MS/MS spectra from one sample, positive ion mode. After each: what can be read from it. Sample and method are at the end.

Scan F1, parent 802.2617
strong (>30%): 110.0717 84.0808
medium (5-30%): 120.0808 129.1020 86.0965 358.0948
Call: Fragments with one fitting formula: 129.1020 C6H13N2O+, 120.0808 C8H10N+, 110.0717 C5H8N3+, 86.0965 C5H12N+, 84.0808 C5H10N+. Possible markers: 120.0808 (phenylalanine immonium), 110.0717 (histidine immonium), 86.0965 (leucine or isoleucine immonium). Formula: undetermined. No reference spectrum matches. The spectrum may be mixed. Observed at 14.0 min. Energy setting: 50.

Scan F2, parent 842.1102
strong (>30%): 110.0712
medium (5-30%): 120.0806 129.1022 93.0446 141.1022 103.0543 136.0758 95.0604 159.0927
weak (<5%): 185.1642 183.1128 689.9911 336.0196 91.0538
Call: Fragments with one fitting formula: 141.1022 C7H13N2O+, 136.0758 C8H10NO+, 129.1022 C6H13N2O+, 120.0806 C8H10N+, 110.0712 C5H8N3+, 103.0543 C8H7+, 95.0604 C5H7N2+, 93.0446 C5H5N2+. Possible markers: 120.0806 (phenylalanine immonium), 110.0712 (histidine immonium). Formula: undetermined. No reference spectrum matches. The spectrum may be mixed. Observed at 13.3 min. Energy setting: 50.

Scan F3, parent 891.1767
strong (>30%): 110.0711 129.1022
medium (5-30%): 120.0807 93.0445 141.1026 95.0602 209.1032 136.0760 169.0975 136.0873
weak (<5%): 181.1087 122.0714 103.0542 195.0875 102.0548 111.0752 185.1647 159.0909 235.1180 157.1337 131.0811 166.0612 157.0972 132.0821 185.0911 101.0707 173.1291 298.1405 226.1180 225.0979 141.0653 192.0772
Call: Fragments with one fitting formula: 169.0975 C8H13N2O2+, 141.1026 C7H13N2O+, 136.0873 C7H10N3+, 136.0760 C8H10NO+, 129.1022 C6H13N2O+, 120.0807 C8H10N+, 110.0711 C5H8N3+, 95.0602 C5H7N2+, 93.0445 C5H5N2+. Possible markers: 120.0807 (phenylalanine immonium), 110.0711 (histidine immonium). Formula: undetermined. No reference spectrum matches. The spectrum may be mixed. Observed at 13.1 min. Energy setting: 50.

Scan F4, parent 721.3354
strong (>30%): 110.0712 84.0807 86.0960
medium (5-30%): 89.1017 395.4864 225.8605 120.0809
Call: Fragments with one fitting formula: 120.0809 C8H10N+, 110.0712 C5H8N3+, 86.0960 C5H12N+, 84.0807 C5H10N+. Possible markers: 120.0809 (phenylalanine immonium), 110.0712 (histidine immonium), 86.0960 (leucine or isoleucine immonium). Formula: undetermined. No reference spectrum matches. The spectrum may be mixed. Observed at 13.3 min. Energy setting: 50.

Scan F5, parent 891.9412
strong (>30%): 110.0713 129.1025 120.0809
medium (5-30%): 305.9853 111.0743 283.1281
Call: Fragments with one fitting formula: 129.1025 C6H13N2O+, 120.0809 C8H10N+, 110.0713 C5H8N3+. Possible markers: 120.0809 (phenylalanine immonium), 110.0713 (histidine immonium). Formula: undetermined. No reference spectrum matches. Observed at 13.1 min. Energy setting: 50.

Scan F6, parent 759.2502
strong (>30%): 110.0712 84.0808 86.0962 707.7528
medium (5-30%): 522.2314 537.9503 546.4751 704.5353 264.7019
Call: Fragments with one fitting formula: 110.0712 C5H8N3+, 86.0962 C5H12N+, 84.0808 C5H10N+. Possible markers: 110.0712 (histidine immonium), 86.0962 (leucine or isoleucine immonium), 84.0808 (lysine or pipecolate immonium). Formula: undetermined. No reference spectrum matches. The spectrum may be mixed. Observed at 13.4 min. Energy setting: 50.

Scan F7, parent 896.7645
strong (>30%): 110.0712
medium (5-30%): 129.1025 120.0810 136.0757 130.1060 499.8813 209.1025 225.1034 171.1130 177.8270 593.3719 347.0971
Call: Fragments with one fitting formula: 171.1130 C8H15N2O2+, 136.0757 C8H10NO+, 129.1025 C6H13N2O+, 120.0810 C8H10N+, 110.0712 C5H8N3+. Possible markers: 120.0810 (phenylalanine immonium), 110.0712 (histidine immonium). Formula: undetermined. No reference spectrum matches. The spectrum may be mixed. Observed at 13.4 min. Energy setting: 50.

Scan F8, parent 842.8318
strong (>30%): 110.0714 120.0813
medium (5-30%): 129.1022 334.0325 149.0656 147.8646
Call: Fragments with one fitting formula: 129.1022 C6H13N2O+, 110.0714 C5H8N3+. Possible markers: 110.0714 (histidine immonium). Formula: undetermined. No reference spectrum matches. The spectrum may be mixed. Observed at 13.1 min. Energy setting: 50.

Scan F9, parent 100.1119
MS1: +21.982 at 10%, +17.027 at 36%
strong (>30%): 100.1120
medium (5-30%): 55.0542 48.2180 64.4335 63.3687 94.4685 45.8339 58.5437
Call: The ion is C6H14N+. This scan alone may not settle the call. Observed at 13.8 min. Energy setting: 50.

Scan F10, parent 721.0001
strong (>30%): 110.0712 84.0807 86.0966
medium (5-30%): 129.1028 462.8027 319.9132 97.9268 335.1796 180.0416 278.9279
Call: Fragments with one fitting formula: 110.0712 C5H8N3+, 86.0966 C5H12N+, 84.0807 C5H10N+. Possible markers: 110.0712 (histidine immonium), 86.0966 (leucine or isoleucine immonium), 84.0807 (lysine or pipecolate immonium). Formula: undetermined. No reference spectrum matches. The spectrum may be mixed. Observed at 14.1 min. Energy setting: 50.

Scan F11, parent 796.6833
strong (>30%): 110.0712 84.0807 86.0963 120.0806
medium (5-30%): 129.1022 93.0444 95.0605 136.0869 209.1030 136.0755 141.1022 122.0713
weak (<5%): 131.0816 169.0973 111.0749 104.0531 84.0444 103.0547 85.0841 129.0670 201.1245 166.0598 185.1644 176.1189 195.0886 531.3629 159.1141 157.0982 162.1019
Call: Fragments with one fitting formula: 141.1022 C7H13N2O+, 136.0869 C7H10N3+, 136.0755 C8H10NO+, 129.1022 C6H13N2O+, 122.0713 C6H8N3+, 120.0806 C8H10N+, 110.0712 C5H8N3+, 95.0605 C5H7N2+, 93.0444 C5H5N2+, 86.0963 C5H12N+, 84.0807 C5H10N+. Possible markers: 120.0806 (phenylalanine immonium), 110.0712 (histidine immonium), 86.0963 (leucine or isoleucine immonium). Formula: undetermined. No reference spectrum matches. The spectrum may be mixed. Observed at 13.9 min. Energy setting: 50.

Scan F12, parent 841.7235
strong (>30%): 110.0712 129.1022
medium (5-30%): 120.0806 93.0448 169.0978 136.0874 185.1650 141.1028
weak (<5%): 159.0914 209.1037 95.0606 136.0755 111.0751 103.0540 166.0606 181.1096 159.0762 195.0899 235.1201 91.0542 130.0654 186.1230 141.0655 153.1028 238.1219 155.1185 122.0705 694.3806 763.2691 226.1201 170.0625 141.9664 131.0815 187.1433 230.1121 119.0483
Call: Fragments with one fitting formula: 129.1022 C6H13N2O+, 120.0806 C8H10N+, 110.0712 C5H8N3+, 93.0448 C5H5N2+. Possible markers: 120.0806 (phenylalanine immonium), 110.0712 (histidine immonium). Formula: undetermined. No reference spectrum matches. The spectrum may be mixed. Observed at 13.8 min. Energy setting: 50.

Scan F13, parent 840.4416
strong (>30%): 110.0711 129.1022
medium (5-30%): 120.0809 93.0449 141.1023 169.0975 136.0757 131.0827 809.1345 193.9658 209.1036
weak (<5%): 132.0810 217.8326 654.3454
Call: Fragments with one fitting formula: 169.0975 C8H13N2O2+, 141.1023 C7H13N2O+, 136.0757 C8H10NO+, 129.1022 C6H13N2O+, 120.0809 C8H10N+, 110.0711 C5H8N3+, 93.0449 C5H5N2+. Possible markers: 120.0809 (phenylalanine immonium), 110.0711 (histidine immonium). Formula: undetermined. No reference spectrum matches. The spectrum may be mixed. Observed at 14.0 min. Energy setting: 50.

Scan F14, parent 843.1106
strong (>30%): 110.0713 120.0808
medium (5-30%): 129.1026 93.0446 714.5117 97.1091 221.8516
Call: Fragments with one fitting formula: 129.1026 C6H13N2O+, 120.0808 C8H10N+, 110.0713 C5H8N3+, 93.0446 C5H5N2+. Possible markers: 120.0808 (phenylalanine immonium), 110.0713 (histidine immonium). Formula: undetermined. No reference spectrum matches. The spectrum may be mixed. Observed at 13.5 min. Energy setting: 50.

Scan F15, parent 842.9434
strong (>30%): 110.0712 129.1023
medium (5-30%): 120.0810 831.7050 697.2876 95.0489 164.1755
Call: Fragments with one fitting formula: 129.1023 C6H13N2O+, 120.0810 C8H10N+, 110.0712 C5H8N3+, 95.0489 C6H7O+. Possible markers: 120.0810 (phenylalanine immonium), 110.0712 (histidine immonium). Formula: undetermined. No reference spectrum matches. Observed at 13.1 min. Energy setting: 50.

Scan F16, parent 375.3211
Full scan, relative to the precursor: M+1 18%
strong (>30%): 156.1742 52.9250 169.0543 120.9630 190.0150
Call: Tentative composition C20H43N2O4+. Much of the strong signal is not assigned to this ion. Observed at 14.0 min. Energy setting: 50.

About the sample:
Mass spectrometer: Thermo Orbitrap Exploris 240
Sample: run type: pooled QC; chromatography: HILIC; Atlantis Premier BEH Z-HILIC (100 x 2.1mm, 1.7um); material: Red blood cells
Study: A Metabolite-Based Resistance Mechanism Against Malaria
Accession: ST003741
